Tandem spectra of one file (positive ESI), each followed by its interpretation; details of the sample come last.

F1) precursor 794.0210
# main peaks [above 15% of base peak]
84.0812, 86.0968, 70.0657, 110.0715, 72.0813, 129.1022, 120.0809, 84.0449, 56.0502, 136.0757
By mass alone: 120.0809 C8H10N+, 110.0715 C5H8N3+, 86.0968 C5H12N+, 84.0812 C5H10N+, 84.0449 C4H6NO+, 72.0813 C4H10N+, 70.0657 C4H8N+, 56.0502 C3H6N+. Commonly read as 120.0809 (phenylalanine immonium), 110.0715 (histidine immonium), 86.0968 (leucine or isoleucine immonium), though other structures fit. RT 2.5 min.

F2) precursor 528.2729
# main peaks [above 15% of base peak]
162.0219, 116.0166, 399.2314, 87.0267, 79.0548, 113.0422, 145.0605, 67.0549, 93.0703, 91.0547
Tentative composition C25H42N3O7S+. Likely class: Carboxylic acids and derivatives. RT 2.6 min.
Assigned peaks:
- 67.0549 C5H7+
- 79.0548 C6H7+
- 87.0267 C4H7S+
- 91.0547 C7H7+
- 93.0703 C7H9+
- 113.0422 C6H9S+
- 116.0166 C4H6NOS+
- 145.0605 C5H9N2O3+
- 162.0219 C5H8NO3S+
- 399.2314 C20H35N2O4S+

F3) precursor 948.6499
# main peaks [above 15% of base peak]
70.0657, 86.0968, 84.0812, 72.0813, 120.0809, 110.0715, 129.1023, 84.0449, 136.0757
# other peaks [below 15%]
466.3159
[2M+NH4]+ of C26H43NO6; best candidate, uncertain: glycocholic acid, CC(CCC(=O)NCC(=O)O)C1CCC2C3C(O)CC4CC(O)CCC4(C)C3CC(O)C12C. This ion alone may not settle the call. RT 2.6 min.
Assigned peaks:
- 70.0657 C4H8N+
- 72.0813 C4H10N+
- 84.0449 C4H6NO+
- 84.0812 C5H10N+
- 86.0968 C5H12N+
- 110.0715 C5H8N3+
- 120.0809 C8H10N+
- 129.1023 C6H13N2O+
- 136.0757 C8H10NO+

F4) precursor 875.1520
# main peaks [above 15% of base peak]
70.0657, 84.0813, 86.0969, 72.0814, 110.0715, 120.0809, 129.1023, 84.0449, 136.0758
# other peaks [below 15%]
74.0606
By mass alone: 120.0809 C8H10N+, 110.0715 C5H8N3+, 86.0969 C5H12N+, 84.0813 C5H10N+, 84.0449 C4H6NO+, 74.0606 C3H8NO+, 72.0814 C4H10N+, 70.0657 C4H8N+. Commonly read as 120.0809 (phenylalanine immonium), 110.0715 (histidine immonium), 86.0969 (leucine or isoleucine immonium), though other structures fit. RT 2.6 min.

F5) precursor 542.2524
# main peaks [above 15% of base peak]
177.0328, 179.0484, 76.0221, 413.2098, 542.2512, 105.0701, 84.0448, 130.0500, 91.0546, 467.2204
By mass alone: 130.0500 C5H8NO3+, 105.0701 C8H9+, 91.0546 C7H7+, 84.0448 C4H6NO+. Commonly read as 91.0546 (benzyl or tropylium), 84.0448 (glutamate or glutamine fragment), though other structures fit. RT 2.6 min.

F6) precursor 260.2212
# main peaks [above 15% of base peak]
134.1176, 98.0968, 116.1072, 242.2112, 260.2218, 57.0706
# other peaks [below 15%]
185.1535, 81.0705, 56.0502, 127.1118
[M+H]+ of C14H29NO3; best candidate, uncertain: N,N-bis(2-hydroxypropyl)octanamide, CCCCCCCC(=O)N(CC(C)O)CC(C)O. Likely class: Fatty Acyls. RT 2.6 min.
Assigned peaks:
- 56.0502 C3H6N+
- 57.0706 C4H9+
- 81.0705 C6H9+
- 98.0968 C6H12N+
- 116.1072 C6H14NO+
- 127.1118 C8H15O+
- 134.1176 C6H16NO2+
- 185.1535 C11H21O2+
- 242.2112 C14H28NO2+
- 260.2218 precursor
Chance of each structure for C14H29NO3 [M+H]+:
- N,N-bis(2-hydroxypropyl)octanamide, CCCCCCCC(=O)N(CC(C)O)CC(C)O 66%
- other 34%

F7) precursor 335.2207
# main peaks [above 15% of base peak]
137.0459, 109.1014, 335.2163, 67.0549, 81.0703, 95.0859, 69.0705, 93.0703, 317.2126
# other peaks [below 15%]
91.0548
Losses from the precursor: H2O to 317.2126. By mass alone: 109.1014 C8H13+, 95.0859 C7H11+, 93.0703 C7H9+, 91.0548 C7H7+, 81.0703 C6H9+, 69.0705 C5H9+, 67.0549 C5H7+. RT 2.6 min.

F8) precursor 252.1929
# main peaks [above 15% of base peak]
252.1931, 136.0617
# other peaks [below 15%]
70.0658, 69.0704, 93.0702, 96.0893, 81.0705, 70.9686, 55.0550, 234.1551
The ion is C13H27NNaO2+. This ion alone may not settle the call. RT 2.6 min.

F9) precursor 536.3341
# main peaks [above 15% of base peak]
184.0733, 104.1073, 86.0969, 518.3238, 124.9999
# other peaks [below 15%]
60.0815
Tentatively the lipid LPC 18:2;O (C26H50NO8P, [M+H]+). RT 2.7 min.
Assigned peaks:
- 60.0815 C3H10N+
- 86.0969 C5H12N+
- 104.1073 C5H14NO+
- 124.9999 C2H6O4P+
- 184.0733 C5H15NO4P+
- 518.3238 C26H49NO7P+

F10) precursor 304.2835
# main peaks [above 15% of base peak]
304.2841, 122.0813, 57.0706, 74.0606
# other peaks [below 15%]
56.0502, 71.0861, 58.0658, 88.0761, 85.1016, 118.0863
Ion C17H38NO3+, likely [M+H]+ of C17H37NO3; structure open. Likely class: Organonitrogen compounds. RT 2.7 min.
Assigned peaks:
- 56.0502 C3H6N+
- 57.0706 C4H9+
- 58.0658 C3H8N+
- 71.0861 C5H11+
- 74.0606 C3H8NO+
- 85.1016 C6H13+
- 88.0761 C4H10NO+
- 118.0863 C5H12NO2+
- 122.0813 C4H12NO3+
- 304.2841 precursor
Chance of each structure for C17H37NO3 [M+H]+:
- N,N-bis(2-hydroxyethyl)tridecan-1-amine oxide, CCCCCCCCCCCCC[N+]([O-])(CCO)CCO 49%
- other 51%

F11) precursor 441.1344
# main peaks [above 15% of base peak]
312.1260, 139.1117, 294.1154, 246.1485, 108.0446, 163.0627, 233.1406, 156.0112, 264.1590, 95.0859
By mass alone: 108.0446 C6H6NO+, 95.0859 C7H11+. RT 2.7 min.

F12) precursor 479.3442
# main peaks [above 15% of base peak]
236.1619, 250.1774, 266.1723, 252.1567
Ranked ion formulas (unconfirmed): C25H48N2NaO5+ 0.14. RT 2.7 min.

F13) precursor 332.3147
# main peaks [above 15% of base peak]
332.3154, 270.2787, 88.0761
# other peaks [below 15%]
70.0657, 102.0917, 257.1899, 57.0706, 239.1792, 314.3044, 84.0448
Ion C19H42NO3+, likely [M+H]+ of C19H41NO3; structure open. Likely class: Organonitrogen compounds. RT 2.7 min.
Assigned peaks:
- 57.0706 C4H9+
- 70.0657 C4H8N+
- 84.0448 C4H6NO+
- 88.0761 C4H10NO+
- 102.0917 C5H12NO+
- 270.2787 C17H36NO+
- 332.3154 precursor
Chance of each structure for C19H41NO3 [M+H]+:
- CCCCCCCCCCCCCN(CCO)CCOCCO (in silico) 20%
- other 80%

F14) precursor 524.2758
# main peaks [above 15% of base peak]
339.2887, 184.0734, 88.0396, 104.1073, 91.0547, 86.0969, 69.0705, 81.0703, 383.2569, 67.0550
Ranked ion formulas (unconfirmed): C27H43NO7P+ 0.76. The first would be C27H42NO7P as [M+H]+. Assuming C27H43NO7P+: assigned ions: 339.2887 C21H39O3+, 184.0734 C5H15NO4P+, 104.1073 C5H14NO+, 91.0547 C7H7+, 88.0396 C3H6NO2+, 86.0969 C5H12N+, 81.0703 C6H9+, 69.0705 C5H9+, 67.0550 C5H7+. RT 2.7 min.

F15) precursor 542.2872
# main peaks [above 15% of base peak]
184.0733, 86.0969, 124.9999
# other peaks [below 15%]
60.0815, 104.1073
Ranked ion formulas (unconfirmed): C27H45NO8P+ 0.41. By mass alone: 104.1073 C5H14NO+, 86.0969 C5H12N+, 60.0815 C3H10N+. RT 2.8 min.

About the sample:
Sample origin: Golden Syrian hamster
Mass spectrometer: Q Exactive Plus
Run details: method: C8 column, positive mode, Q Exactive Plus; material: liver; treatment: no antibiotics; health: uninfected
Project: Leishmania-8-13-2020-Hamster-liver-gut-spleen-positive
